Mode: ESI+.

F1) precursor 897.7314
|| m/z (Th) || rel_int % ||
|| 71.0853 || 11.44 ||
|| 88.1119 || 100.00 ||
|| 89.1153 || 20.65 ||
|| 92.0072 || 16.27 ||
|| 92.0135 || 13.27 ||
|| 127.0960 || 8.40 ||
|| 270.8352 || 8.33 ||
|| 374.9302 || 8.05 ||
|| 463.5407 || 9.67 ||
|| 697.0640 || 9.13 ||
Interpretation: Ion formula probably C55H102KO6+. Another ion of the same compound would help confirm this. Some main peaks are unassigned, so the spectrum may be mixed. tR 26.1 min. Energy setting: 30.

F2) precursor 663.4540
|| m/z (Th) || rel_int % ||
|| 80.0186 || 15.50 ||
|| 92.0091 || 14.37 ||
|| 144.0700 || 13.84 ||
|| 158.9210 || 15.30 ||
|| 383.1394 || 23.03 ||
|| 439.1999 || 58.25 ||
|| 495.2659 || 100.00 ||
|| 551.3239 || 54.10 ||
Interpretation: Composition C42H64O4P+; not identified further. A better scan would help confirm this. tR 26.1 min. Energy setting: 30.

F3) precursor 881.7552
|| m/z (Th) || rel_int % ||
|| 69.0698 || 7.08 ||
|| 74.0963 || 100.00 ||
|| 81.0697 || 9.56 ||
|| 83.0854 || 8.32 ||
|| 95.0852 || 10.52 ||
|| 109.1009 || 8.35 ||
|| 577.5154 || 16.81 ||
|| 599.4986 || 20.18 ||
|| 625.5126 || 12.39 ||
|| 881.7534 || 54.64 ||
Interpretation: Composition C55H102NaO6+; not identified further. A better scan would help confirm this. tR 26.1 min. Energy setting: 30.

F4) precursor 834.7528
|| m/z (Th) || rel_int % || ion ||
|| 71.0853 || 53.27 || C5H11+ ||
|| 81.0696 || 49.41 || C6H9+ ||
|| 83.0853 || 51.76 || C6H11+ ||
|| 85.1010 || 42.63 || C6H13+ ||
|| 95.0857 || 69.29 || C7H11+ ||
|| 537.4863 || 61.82 || C34H65O4+ ||
|| 549.4830 || 50.39 ||  ||
|| 563.5008 || 100.00 || C36H67O4+ ||
|| 565.5143 || 42.75 ||  ||
|| 577.5173 || 44.56 || C37H69O4+ ||
Interpretation: Composition C52H100NO6+; not identified further. A better scan would help confirm this. tR 26.2 min. Energy setting: 30.

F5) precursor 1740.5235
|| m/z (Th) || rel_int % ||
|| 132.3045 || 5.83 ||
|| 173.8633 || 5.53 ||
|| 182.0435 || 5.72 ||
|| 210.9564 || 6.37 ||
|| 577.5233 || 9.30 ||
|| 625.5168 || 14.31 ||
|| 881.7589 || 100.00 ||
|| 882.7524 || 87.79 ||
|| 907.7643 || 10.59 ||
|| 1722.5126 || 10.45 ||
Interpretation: Ion formula probably C110H204NaO12+. Another ion of the same compound would help confirm this. Some main peaks are unassigned, so the spectrum may be mixed. tR 26.2 min. Energy setting: 30.

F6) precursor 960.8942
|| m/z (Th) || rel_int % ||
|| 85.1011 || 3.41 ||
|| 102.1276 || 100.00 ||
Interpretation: Ion formula probably C61H118NO6+. tR 26.2 min. Energy setting: 30.

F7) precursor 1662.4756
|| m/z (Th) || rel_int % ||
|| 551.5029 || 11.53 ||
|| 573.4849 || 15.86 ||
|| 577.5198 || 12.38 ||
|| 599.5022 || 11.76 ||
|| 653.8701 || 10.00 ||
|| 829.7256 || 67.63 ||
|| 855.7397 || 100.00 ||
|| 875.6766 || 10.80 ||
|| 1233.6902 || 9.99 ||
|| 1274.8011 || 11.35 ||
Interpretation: Ion formula probably C106H197O12+. Another ion of the same compound would help confirm this. Some main peaks are unassigned, so the spectrum may be mixed. tR 26.3 min. Energy setting: 30.

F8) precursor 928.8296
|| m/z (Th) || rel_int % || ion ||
|| 67.0543 || 60.06 || C5H7+ ||
|| 69.0696 || 62.21 || C5H9+ ||
|| 81.0696 || 77.20 || C6H9+ ||
|| 83.0855 || 62.60 || C6H11+ ||
|| 92.0077 || 100.00 ||  ||
|| 92.0136 || 62.45 ||  ||
|| 95.0857 || 95.70 || C7H11+ ||
|| 97.1008 || 57.57 || C7H13+ ||
|| 603.5275 || 65.97 ||  ||
|| 629.5507 || 56.40 || C41H73O4+ ||
Interpretation: Composition C59H110NO6+; not identified further. A better scan would help confirm this. tR 26.3 min. Energy setting: 30.

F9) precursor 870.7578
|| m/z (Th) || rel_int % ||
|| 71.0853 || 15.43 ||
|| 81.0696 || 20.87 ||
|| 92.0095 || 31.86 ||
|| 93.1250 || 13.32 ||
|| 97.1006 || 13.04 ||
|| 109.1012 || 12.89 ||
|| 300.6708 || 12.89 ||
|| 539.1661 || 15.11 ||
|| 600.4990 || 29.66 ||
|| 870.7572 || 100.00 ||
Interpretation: Ion formula probably C54H102NaO6+. The selected precursor is its M+1 isotope peak. tR 26.3 min. Energy setting: 30.

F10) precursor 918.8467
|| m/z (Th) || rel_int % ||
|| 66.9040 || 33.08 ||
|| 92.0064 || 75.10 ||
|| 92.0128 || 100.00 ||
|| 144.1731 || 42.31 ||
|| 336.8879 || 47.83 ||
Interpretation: Ion formula probably C58H112NO6+. Some main peaks are unassigned, so the spectrum may be mixed. tR 26.3 min. Energy setting: 30.

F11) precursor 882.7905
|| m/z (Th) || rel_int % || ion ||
|| 71.0853 || 35.82 || C5H11+ ||
|| 74.0962 || 100.00 ||  ||
|| 75.0997 || 11.46 ||  ||
|| 81.0696 || 12.15 || C6H9+ ||
|| 83.0856 || 6.67 || C6H11+ ||
|| 85.1009 || 25.54 || C6H13+ ||
|| 95.0853 || 10.29 || C7H11+ ||
|| 109.1011 || 6.05 || C8H13+ ||
|| 537.5190 || 13.04 ||  ||
|| 600.5001 || 8.14 ||  ||
Interpretation: Ion formula probably C57H104NO5+. A better scan would help confirm this. The spectrum may be mixed. tR 26.3 min. Energy setting: 30.

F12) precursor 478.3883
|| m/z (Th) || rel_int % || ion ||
|| 88.1118 || 100.00 || C5H14N+ ||
Interpretation: Ion formula probably C29H52NO4+. Likely class: Steroids and steroid derivatives. A better scan would help confirm this. tR 26.3 min. Energy setting: 30.

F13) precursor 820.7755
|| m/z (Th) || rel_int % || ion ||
|| 57.0700 || 94.63 || C4H9+ ||
|| 69.0697 || 71.14 || C5H9+ ||
|| 71.0854 || 100.00 || C5H11+ ||
|| 83.0854 || 57.47 || C6H11+ ||
|| 85.1011 || 68.95 || C6H13+ ||
|| 92.0084 || 37.04 ||  ||
|| 95.0857 || 37.40 || C7H11+ ||
|| 97.1012 || 71.63 || C7H13+ ||
|| 547.4674 || 44.19 ||  ||
|| 549.4882 || 99.27 || C35H65O4+ ||
Interpretation: Ion formula probably C52H102NO5+. tR 26.3 min. Energy setting: 30.

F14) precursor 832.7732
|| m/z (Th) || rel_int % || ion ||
|| 67.0542 || 20.75 || C5H7+ ||
|| 69.0698 || 24.54 || C5H9+ ||
|| 81.0696 || 26.76 || C6H9+ ||
|| 83.0853 || 24.00 || C6H11+ ||
|| 95.0853 || 38.40 || C7H11+ ||
|| 97.1011 || 18.15 || C7H13+ ||
|| 109.1011 || 20.62 || C8H13+ ||
|| 121.1007 || 17.33 || C9H13+ ||
|| 240.2683 || 16.30 || C16H34N+ ||
|| 575.4990 || 100.00 ||  ||
Interpretation: Composition C53H102NO5+; not identified further. tR 26.3 min. Energy setting: 30.

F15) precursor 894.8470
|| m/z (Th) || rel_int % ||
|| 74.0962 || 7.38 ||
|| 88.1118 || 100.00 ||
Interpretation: Ion formula probably C56H112NO6+. tR 26.3 min. Energy setting: 30.

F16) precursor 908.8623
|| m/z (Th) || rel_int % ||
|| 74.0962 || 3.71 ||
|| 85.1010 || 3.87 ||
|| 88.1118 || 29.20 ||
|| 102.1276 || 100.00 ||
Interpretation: Ion formula probably C57H114NO6+. tR 26.3 min. Energy setting: 30.

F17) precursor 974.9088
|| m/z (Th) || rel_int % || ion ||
|| 85.1011 || 4.12 || C6H13+ ||
|| 92.0075 || 11.87 ||  ||
|| 92.0138 || 3.96 ||  ||
|| 102.1275 || 100.00 ||  ||
Interpretation: Ion formula probably C62H120NO6+. A better scan would help confirm this. tR 26.3 min. Energy setting: 30.

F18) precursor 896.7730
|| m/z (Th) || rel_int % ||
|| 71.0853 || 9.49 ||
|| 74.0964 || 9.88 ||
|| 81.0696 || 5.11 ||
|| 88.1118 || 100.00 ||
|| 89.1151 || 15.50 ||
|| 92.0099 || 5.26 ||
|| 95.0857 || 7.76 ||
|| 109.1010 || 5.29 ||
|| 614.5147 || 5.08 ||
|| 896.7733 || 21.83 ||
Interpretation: Ion formula probably C56H104NaO6+. The selected precursor is its M+1 isotope peak. tR 26.4 min. Energy setting: 30.

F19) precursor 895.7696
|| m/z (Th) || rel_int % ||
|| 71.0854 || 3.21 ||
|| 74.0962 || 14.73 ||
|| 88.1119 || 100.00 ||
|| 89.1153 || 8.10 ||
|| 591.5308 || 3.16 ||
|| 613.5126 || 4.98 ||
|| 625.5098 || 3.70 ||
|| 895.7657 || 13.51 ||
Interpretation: Composition C56H104NaO6+; not identified further. Another ion of the same compound would help confirm this. Some main peaks are unassigned, so the spectrum may be mixed. The spectrum may be mixed. tR 26.4 min. Energy setting: 30.

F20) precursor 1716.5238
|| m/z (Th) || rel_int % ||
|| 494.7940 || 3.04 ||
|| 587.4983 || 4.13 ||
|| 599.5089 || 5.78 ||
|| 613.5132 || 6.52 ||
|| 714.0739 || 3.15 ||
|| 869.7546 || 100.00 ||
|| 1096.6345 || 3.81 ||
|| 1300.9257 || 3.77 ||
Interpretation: Composition C108H204NaO12+; not identified further. Another ion of the same compound would help confirm this. Some main peaks are unassigned, so the spectrum may be mixed. tR 26.4 min. Energy setting: 30.

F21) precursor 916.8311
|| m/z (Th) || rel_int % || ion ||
|| 67.0540 || 25.98 || C5H7+ ||
|| 69.0699 || 31.52 || C5H9+ ||
|| 81.0696 || 46.36 || C6H9+ ||
|| 83.0853 || 39.01 || C6H11+ ||
|| 95.0853 || 52.98 || C7H11+ ||
|| 97.1010 || 36.11 || C7H13+ ||
|| 109.1010 || 35.13 || C8H13+ ||
|| 121.1011 || 26.46 || C9H13+ ||
|| 603.5336 || 35.82 || C39H71O4+ ||
|| 617.5468 || 100.00 ||  ||
Interpretation: Composition C58H110NO6+; not identified further. tR 26.4 min. Energy setting: 30.

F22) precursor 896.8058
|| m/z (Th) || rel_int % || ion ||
|| 69.0698 || 7.93 || C5H9+ ||
|| 71.0854 || 30.79 || C5H11+ ||
|| 74.0962 || 100.00 || C4H12N+ ||
|| 75.0997 || 16.49 ||  ||
|| 85.1011 || 24.24 || C6H13+ ||
|| 88.1119 || 18.31 || C5H14N+ ||
|| 92.0093 || 6.37 ||  ||
|| 95.0853 || 12.00 || C7H11+ ||
|| 493.0089 || 6.71 ||  ||
|| 551.5374 || 9.39 || C36H71O3+ ||
Interpretation: Ion formula probably C58H106NO5+. Another ion of the same compound would help confirm this. The spectrum may be mixed. tR 26.5 min. Energy setting: 30.

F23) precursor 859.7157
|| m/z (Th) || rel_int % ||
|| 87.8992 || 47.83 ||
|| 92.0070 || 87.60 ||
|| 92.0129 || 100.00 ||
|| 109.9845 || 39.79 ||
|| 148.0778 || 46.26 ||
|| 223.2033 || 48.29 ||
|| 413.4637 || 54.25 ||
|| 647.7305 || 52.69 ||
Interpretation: Composition C52H100KO6+; not identified further. Another ion of the same compound would help confirm this. Some main peaks are unassigned, so the spectrum may be mixed. tR 26.5 min. Energy setting: 30.

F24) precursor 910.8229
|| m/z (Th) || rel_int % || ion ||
|| 71.0853 || 13.07 || C5H11+ ||
|| 74.0961 || 4.80 || C4H12N+ ||
|| 85.1010 || 6.20 || C6H13+ ||
|| 88.1118 || 100.00 || C5H14N+ ||
|| 89.1152 || 17.70 ||  ||
|| 92.0078 || 3.99 ||  ||
|| 92.0136 || 4.19 ||  ||
|| 102.1276 || 3.54 ||  ||
|| 121.1010 || 3.47 ||  ||
Interpretation: Ion formula probably C59H108NO5+. Another ion of the same compound would help confirm this. The spectrum may be mixed. tR 26.5 min. Energy setting: 30.

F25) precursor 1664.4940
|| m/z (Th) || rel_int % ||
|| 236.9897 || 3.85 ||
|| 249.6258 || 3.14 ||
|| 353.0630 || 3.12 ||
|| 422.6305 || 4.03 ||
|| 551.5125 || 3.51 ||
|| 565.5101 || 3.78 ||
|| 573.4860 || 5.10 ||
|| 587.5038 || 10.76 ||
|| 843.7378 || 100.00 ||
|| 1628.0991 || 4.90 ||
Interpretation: Composition C104H200NaO12+; not identified further. Another ion of the same compound would help confirm this. Some main peaks are unassigned, so the spectrum may be mixed. tR 26.5 min. Energy setting: 30.

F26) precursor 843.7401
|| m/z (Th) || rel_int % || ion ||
|| 71.0854 || 23.03 || C5H11+ ||
|| 81.0696 || 16.72 || C6H9+ ||
|| 83.0855 || 13.57 || C6H11+ ||
|| 85.1009 || 12.40 || C6H13+ ||
|| 95.0855 || 25.49 || C7H11+ ||
|| 551.4997 || 18.63 || C33H68NaO4+ ||
|| 565.5178 || 34.18 || C36H69O4+ ||
|| 573.4841 || 20.52 || C35H66NaO4+ ||
|| 587.5014 || 34.64 || C36H68NaO4+ ||
|| 843.7405 || 100.00 || C52H100NaO6+ (precursor) ||
Interpretation: Ion formula probably C52H100NaO6+. tR 26.5 min. Energy setting: 30.

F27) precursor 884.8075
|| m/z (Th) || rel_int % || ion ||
|| 71.0853 || 100.00 || C5H11+ ||
|| 85.1010 || 77.39 || C6H13+ ||
|| 91.0541 || 18.95 || C7H7+ ||
|| 92.0069 || 25.81 ||  ||
|| 92.0128 || 38.65 ||  ||
|| 95.0854 || 25.68 || C7H11+ ||
|| 465.4227 || 19.86 ||  ||
|| 471.0314 || 19.38 ||  ||
|| 537.5238 || 49.93 || C35H69O3+ ||
|| 820.6578 || 18.08 ||  ||
Interpretation: Ion formula probably C57H106NO5+. A better scan would help confirm this. tR 26.5 min. Energy setting: 30.

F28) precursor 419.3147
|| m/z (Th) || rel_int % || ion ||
|| 57.0699 || 42.24 || C4H9+ ||
|| 62.0437 || 9.20 ||  ||
|| 71.0853 || 100.00 || C5H11+ ||
|| 85.1012 || 49.95 || C6H13+ ||
|| 92.0108 || 44.58 ||  ||
|| 149.0229 || 95.70 || C8H5O3+ ||
|| 163.8125 || 11.24 ||  ||
|| 253.9131 || 9.53 ||  ||
Interpretation: Likely formula C26H42O4 ([M+H]+, ion C26H43O4+). tR 26.6 min. Energy setting: 30.
Structure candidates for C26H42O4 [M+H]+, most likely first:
- Diisononyl phthalate, CC(C)CCCCCCOC(=O)c1ccccc1C(=O)OCCCCCCC(C)C (0.30)
- Bis(3,5,5-trimethylhexyl) phthalate, CC(CCOC(=O)c1ccccc1C(=O)OCCC(C)CC(C)(C)C)CC(C)(C)C (0.05)
- bis(2,4-dimethylheptyl) benzene-1,2-dicarboxylate, CCCC(C)CC(C)COC(=O)c1ccccc1C(=O)OCC(C)CC(C)CCC (0.03)
- not listed (0.62)

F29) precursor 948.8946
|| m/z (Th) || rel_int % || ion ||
|| 85.1010 || 8.02 || C6H13+ ||
|| 88.1118 || 79.83 ||  ||
|| 102.1276 || 100.00 ||  ||
Interpretation: Ion formula probably C60H118NO6+. tR 26.6 min. Energy setting: 30.

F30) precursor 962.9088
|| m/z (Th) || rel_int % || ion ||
|| 85.1012 || 7.62 || C6H13+ ||
|| 88.1121 || 8.06 ||  ||
|| 92.0099 || 4.78 ||  ||
|| 102.1275 || 100.00 ||  ||
Interpretation: Ion formula probably C61H120NO6+. tR 26.6 min. Energy setting: 30.

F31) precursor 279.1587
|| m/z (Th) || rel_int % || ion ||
|| 57.0700 || 5.28 || C4H9+ ||
|| 71.0854 || 5.66 || C5H11+ ||
|| 149.0230 || 100.00 || C8H5O3+ ||
|| 167.0336 || 3.87 ||  ||
Interpretation: [M+H]+ of C16H22O4; best candidate, uncertain: MEHP, CCCCC(CC)COC(=O)c1ccccc1C(=O)O. Likely class: Benzene and substituted derivatives. tR 26.7 min. Energy setting: 30.
Structure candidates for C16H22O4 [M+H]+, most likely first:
- MEHP, CCCCC(CC)COC(=O)c1ccccc1C(=O)O (0.67)
- Octyl hydrogen phthalate, CCCCCCCCOC(=O)c1ccccc1C(=O)O (0.04)
- not listed (0.29)

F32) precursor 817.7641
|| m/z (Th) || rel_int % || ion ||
|| 57.0334 || 44.80 || C3H5O+ ||
|| 57.0699 || 41.99 || C4H9+ ||
|| 71.0854 || 100.00 || C5H11+ ||
|| 83.0853 || 43.16 || C6H11+ ||
|| 85.1010 || 66.41 || C6H13+ ||
|| 92.0092 || 53.22 ||  ||
|| 97.1011 || 44.36 || C7H13+ ||
|| 341.0276 || 37.62 ||  ||
|| 354.8010 || 38.89 ||  ||
|| 598.7719 || 42.21 ||  ||
Interpretation: Ion formula probably C53H101O5+. tR 26.7 min. Energy setting: 30.

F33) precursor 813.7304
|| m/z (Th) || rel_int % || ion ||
|| 57.0701 || 12.60 || C4H9+ ||
|| 73.0891 || 9.55 ||  ||
|| 92.0104 || 100.00 ||  ||
|| 124.1207 || 13.48 ||  ||
|| 232.0910 || 11.88 ||  ||
|| 277.7163 || 12.70 ||  ||
|| 813.7302 || 88.96 || C51H98NaO5+ (precursor) ||
Interpretation: Ion formula probably C51H98NaO5+. tR 26.7 min. Energy setting: 30.

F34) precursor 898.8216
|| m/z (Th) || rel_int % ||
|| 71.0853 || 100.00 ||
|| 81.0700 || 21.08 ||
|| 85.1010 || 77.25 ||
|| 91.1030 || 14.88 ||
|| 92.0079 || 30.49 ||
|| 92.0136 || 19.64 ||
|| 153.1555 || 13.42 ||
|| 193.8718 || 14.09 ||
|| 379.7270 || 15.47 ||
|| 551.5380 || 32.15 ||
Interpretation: Small ions: 85.1010 C6H13+, 81.0700 C6H9+, 71.0853 C5H11+. tR 26.7 min. Energy setting: 30.

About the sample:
Organism or sample type: Mus musculus
MS platform: Thermo Q Exactive Orbitrap
Preparation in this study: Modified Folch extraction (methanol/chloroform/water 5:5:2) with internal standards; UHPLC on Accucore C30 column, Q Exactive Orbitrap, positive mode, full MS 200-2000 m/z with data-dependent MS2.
Time: 96 h
Treatment: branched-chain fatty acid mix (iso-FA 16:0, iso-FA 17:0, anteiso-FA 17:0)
Strain: 3T3-L1
Material: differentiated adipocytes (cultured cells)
Genotype: wild type
Dose: 100 uM
Title: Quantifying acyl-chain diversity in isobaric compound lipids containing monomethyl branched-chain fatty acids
